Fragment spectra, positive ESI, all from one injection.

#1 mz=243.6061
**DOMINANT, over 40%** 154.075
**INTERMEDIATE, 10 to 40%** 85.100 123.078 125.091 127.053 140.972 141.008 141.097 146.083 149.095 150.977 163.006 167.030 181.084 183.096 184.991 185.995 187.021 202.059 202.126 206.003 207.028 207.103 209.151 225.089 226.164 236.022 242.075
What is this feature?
No annotation. RT = 1.2 min

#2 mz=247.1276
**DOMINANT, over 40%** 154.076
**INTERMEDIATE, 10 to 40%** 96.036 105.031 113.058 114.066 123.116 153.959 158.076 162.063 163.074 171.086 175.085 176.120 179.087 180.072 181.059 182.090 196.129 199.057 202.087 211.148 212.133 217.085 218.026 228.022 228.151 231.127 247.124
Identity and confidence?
Unknown. RT = 1.2 min

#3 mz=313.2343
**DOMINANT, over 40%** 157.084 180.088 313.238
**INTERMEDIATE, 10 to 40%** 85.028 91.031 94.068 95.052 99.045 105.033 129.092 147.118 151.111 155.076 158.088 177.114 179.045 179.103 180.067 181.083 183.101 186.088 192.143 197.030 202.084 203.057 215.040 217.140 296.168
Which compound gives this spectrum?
Low-mass fragments fit 85.028 C4H5O2+. RT = 1.3 min

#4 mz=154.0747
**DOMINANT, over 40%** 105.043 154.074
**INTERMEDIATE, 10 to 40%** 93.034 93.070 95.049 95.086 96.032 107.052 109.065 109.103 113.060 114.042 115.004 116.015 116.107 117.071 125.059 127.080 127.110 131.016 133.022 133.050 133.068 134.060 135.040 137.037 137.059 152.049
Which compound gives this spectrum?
Low-mass fragments fit 117.071 C9H9+, 113.060 C6H9O2+, 109.065 C7H9O+, 93.070 C7H9+. RT = 1.4 min

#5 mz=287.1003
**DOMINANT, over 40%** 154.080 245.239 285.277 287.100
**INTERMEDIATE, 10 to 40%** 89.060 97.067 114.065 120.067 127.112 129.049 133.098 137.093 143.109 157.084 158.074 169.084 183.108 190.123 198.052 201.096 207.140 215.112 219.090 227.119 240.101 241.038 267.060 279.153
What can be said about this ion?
Composition C13H16N2NaO4+; not identified further. Another ion of the same compound would help confirm this. RT = 1.4 min

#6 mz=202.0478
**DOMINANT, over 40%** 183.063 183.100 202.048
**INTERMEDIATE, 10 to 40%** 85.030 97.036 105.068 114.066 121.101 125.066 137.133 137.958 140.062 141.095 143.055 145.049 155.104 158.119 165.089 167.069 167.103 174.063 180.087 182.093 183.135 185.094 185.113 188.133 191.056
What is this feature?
Ion formula probably C9H9NNaO3+. Another ion of the same compound would help confirm this. Much of the strong signal is not assigned to this ion. RT = 1.5 min

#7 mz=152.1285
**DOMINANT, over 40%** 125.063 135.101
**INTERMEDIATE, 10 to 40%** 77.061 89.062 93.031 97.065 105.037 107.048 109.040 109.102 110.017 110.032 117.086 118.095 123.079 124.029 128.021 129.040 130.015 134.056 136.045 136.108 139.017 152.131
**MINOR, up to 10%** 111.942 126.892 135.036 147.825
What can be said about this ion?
Ion formula probably C6H18NO3+. Much of the strong signal is not assigned to this ion. RT = 1.6 min

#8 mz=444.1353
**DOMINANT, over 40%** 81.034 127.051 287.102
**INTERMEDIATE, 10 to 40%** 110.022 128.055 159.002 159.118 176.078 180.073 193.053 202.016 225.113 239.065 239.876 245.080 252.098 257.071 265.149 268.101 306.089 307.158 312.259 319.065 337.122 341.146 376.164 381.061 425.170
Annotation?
Tentatively Cc1cn(C2CC(N=[N+]=[N-])C(COC3OC(C(=O)O)C(O)C(O)C3O)O2)c(=O)[nH]c1=O or a related isomer (C16H21N5O10, [M+H]+). Estimated probability 0.69. RT = 1.7 min.
Annotated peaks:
  81.034 C5H5O+
  127.051 C5H7N2O2+
  159.118 C12H15+
  193.053 C13H7NO+•
  239.065 C10H11N2O5+
  252.098 C11H14N3O4+
  257.071 C5H13N4O8+
  287.102 C15H15N2O4+
  306.089 C5H16N5O10+
  341.146 C14H21N4O6+

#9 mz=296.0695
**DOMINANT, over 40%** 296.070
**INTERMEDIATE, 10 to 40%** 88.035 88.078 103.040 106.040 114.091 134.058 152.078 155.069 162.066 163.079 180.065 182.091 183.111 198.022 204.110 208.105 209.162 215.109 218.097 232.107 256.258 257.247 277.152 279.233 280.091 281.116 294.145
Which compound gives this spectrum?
[M+H]+ of C12H13N3O4S; best candidate, uncertain: Acetyl-sulfamethoxazole, CC(=O)Nc1ccc(S(=O)(=O)Nc2cc(C)on2)cc1. RT = 1.8 min

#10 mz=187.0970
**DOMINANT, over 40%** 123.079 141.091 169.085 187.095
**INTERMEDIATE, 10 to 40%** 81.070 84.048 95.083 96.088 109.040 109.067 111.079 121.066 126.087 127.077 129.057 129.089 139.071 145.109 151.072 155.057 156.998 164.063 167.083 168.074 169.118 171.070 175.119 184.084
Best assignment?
Composition C9H15O4+; not identified further. Another ion of the same compound would help confirm this. Much of the strong signal is not assigned to this ion. RT = 1.8 min

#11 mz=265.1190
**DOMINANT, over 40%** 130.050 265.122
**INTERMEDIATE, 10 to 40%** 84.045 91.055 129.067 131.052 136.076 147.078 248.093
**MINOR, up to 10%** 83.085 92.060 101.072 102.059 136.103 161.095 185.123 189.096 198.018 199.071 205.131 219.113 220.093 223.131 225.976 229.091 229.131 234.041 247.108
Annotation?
Likely Phenylacetylglutamine, NC(=O)CCC(NC(=O)Cc1ccccc1)C(=O)O (C13H16N2O4, [M+H]+). Class: Carboxylic acids and derivatives. This scan alone may not settle the call. Estimated probability 0.86. RT = 1.9 min.
Annotated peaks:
  84.045 C4H6NO+
  101.072 C4H9N2O+
  130.050 C5H8NO3+ from *C(CCC(N)=O)C(=O)O
  136.076 C8H10NO+ from *NC(=O)Cc1ccccc1
  219.113 C12H15N2O2+ (CH2O2 lost)
  247.108 C13H15N2O3+ (H2O lost)
  248.093 C13H14NO4+ (NH3 lost)
Ranked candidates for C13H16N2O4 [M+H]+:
  0.86 Phenylacetylglutamine, NC(=O)CCC(NC(=O)Cc1ccccc1)C(=O)O
  0.14 none of these

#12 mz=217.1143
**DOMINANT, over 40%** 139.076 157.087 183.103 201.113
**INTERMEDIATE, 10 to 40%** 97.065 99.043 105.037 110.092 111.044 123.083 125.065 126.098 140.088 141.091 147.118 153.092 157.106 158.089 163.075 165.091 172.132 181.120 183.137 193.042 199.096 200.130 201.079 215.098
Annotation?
No confident match or formula. RT = 2.0 min

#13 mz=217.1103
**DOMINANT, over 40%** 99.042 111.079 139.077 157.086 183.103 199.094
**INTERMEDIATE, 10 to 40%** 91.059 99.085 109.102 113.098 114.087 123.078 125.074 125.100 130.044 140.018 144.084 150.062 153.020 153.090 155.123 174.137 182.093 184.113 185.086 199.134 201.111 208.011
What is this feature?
Low-mass fragments fit 109.102 C8H13+. RT = 2.0 min

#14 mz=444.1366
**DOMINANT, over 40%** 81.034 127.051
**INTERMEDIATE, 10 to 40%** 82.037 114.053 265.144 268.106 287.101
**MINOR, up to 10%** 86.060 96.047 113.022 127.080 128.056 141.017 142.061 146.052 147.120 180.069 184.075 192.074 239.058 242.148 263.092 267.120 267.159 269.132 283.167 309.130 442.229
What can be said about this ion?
Ion formula probably C16H22N5O10+. Estimated probability 0.57. RT = 2.0 min.
Annotated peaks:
  81.034 C5H5O+
  86.060 C4H8NO+
  127.051 C5H7N2O2+
  142.061 C5H8N3O2+
  184.075 C12H10NO+
  268.106 C12H16N2O5+•
Ranked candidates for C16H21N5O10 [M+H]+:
  0.29 Cc1cn(C2CC(N=[N+]=[N-])C(COC3OC(C(=O)O)C(O)C(O)C3O)O2)c(=O)[nH]c1=O
  0.10 Cc1cn(C2CC(N=[N+]=[N-])C(COC(=O)C(O)C(O)C(O)C(O)C=O)O2)c(=O)[nH]c1=O
  0.05 Cc1cn(C2CC(N=[N+]=[N-])C(C(O)C3OC(C(=O)O)C(O)C(O)C3O)O2)c(=O)[nH]c1=O
  0.03 Cc1cn(C2CC(N=[N+]=[N-])C(CO)O2)c(=O)n(C2OC(C(=O)O)C(O)C(O)C2O)c1=O (in silico)
  0.53 none of these

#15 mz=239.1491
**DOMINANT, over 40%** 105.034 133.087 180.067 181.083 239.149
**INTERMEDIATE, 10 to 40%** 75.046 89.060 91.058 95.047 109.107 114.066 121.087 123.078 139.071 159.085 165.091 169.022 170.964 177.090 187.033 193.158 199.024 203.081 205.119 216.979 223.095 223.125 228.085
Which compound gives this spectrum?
Ion formula probably C10H23O6+. Much of the strong signal is not assigned to this ion. RT = 2.0 min

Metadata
Listed for the study as a whole: Homo sapiens, environmental samples
Acquired on: maXis
Preparation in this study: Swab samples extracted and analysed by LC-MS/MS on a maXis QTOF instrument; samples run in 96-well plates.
Run details: material: house floor surface
Study: Amazon skin and environmental samples
Keywords: Amazon, skin, environment
MassIVE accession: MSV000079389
